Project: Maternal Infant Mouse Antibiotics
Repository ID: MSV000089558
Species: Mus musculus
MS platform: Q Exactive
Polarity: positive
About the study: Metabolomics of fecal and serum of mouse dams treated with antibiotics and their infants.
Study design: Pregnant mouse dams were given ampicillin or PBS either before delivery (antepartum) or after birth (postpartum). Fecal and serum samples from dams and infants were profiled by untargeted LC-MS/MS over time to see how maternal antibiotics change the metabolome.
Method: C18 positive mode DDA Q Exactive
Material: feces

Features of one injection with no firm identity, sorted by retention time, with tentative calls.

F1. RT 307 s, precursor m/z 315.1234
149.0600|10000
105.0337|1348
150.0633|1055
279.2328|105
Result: Fragment formulas: 149.0600 C9H9O2+, 105.0337 C7H5O+. [M+H]+ of C18H18O5, probably Diethylene glycol dibenzoate, O=C(OCCOCCOC(=O)c1ccccc1)c1ccccc1. Estimated probability 0.84.
Possible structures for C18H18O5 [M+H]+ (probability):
  Diethylene glycol dibenzoate, O=C(OCCOCCOC(=O)c1ccccc1)c1ccccc1 (0.84)
  none of these (0.16)

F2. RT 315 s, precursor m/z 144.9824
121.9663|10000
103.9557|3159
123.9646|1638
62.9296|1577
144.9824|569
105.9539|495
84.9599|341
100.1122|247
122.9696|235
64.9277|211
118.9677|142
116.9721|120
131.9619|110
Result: Reads as inorganic or metal-containing ion. Estimated probability 0.80.

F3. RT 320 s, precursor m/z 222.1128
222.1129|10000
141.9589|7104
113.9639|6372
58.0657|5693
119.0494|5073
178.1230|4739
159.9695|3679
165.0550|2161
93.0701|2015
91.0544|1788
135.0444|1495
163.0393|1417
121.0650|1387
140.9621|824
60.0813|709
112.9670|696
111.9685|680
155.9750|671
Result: Assigned ions: 119.0494 C8H7O+, 58.0657 C3H8N+. Tentative composition C12H16NO3+. Estimated probability 0.85.

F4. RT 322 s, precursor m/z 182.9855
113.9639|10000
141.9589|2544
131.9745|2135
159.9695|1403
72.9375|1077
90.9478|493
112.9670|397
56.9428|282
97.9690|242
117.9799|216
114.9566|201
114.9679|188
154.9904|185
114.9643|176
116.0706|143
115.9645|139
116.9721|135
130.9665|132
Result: Reads as inorganic or metal-containing ion. Estimated probability 0.80.

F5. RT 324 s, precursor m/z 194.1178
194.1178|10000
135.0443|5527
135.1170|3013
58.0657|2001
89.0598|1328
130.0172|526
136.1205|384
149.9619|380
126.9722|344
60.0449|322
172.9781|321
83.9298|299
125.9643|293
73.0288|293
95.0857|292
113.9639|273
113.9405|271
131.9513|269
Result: Tentative composition C11H16NO2+. Estimated probability 0.80.
Possible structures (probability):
  (3-carboxyphenyl)methyl-trimethylazanium, C[N+](C)(C)Cc1cccc(C(=O)O)c1 as [M]+ (0.30)
  (4-carboxyphenyl)methyl-trimethylazanium, C[N+](C)(C)Cc1ccc(C(=O)O)cc1 as [M]+ (0.17)
  1,3-Benzodioxolylbutanamine, CCC(N)Cc1ccc2c(c1)OCO2 as [M+H]+ (0.07)
  none of these (0.46)

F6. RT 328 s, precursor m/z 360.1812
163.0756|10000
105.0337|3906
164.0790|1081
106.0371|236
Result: Main product ions: 163.0756 C10H11O2+, 105.0337 C7H5O+. Tentatively Di(propylene glycol) dibenzoate, CC(COCC(C)OC(=O)c1ccccc1)OC(=O)c1ccccc1 (C20H22O5, [M+NH4]+). Estimated probability 0.63.
Possible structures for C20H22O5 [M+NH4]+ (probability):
  Di(propylene glycol) dibenzoate, CC(COCC(C)OC(=O)c1ccccc1)OC(=O)c1ccccc1 (0.63)
  2-(2-benzoyloxypropoxy)propyl benzoate, CC(COC(=O)c1ccccc1)OCC(C)OC(=O)c1ccccc1 (0.14)
  2-(1-benzoyloxypropan-2-yloxy)propyl benzoate, CC(COC(=O)c1ccccc1)OC(C)COC(=O)c1ccccc1 (0.06)
  3-(3-benzoyloxypropoxy)propyl benzoate, O=C(OCCCOCCCOC(=O)c1ccccc1)c1ccccc1 (0.04)
  none of these (0.13)

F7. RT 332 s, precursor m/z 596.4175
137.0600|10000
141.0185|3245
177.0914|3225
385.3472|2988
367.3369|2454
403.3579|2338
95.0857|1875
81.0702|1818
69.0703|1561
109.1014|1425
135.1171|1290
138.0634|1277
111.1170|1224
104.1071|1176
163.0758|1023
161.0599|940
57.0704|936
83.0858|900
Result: Tentative composition C33H58NO8+. This scan alone may not settle the call. Estimated probability 0.66.

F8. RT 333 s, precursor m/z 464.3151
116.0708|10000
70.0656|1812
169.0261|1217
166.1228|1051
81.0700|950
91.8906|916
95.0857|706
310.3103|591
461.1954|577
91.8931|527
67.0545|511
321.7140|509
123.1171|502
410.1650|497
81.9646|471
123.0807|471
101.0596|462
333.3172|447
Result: Formula candidates: C23H47NO6P+, score 0.32. By mass alone: 166.1228 C10H16NO+, 123.1171 C9H15+, 116.0708 C5H10NO2+, 95.0857 C7H11+, 81.0700 C6H9+, 70.0656 C4H8N+, 67.0545 C5H7+. Commonly read as 70.0656 (proline immonium), though other structures fit.
